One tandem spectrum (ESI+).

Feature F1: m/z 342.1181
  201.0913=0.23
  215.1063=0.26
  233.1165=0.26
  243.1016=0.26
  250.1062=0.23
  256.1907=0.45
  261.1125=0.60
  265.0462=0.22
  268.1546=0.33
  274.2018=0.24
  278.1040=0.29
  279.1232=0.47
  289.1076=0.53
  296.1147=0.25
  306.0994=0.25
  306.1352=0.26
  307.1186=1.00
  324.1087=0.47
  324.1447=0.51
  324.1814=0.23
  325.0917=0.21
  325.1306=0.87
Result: Tentative composition C15H20NO8+. It comes off at 3.7 min.

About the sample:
Source given for the study: environmental samples
Instrument: Q Exactive
Run details: dose: 0 ng; storage ph: 2; treatment: xenobiotic mix spike; time: 20 h; setting: coastal seawater pier; material: seawater extracted on PPL resin
Project: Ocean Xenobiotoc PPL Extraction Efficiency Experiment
Keywords: DOM, Xenobiotics, PPL Solid Phase Extraction, Extraction Efficiency, Non-Targeted Screening
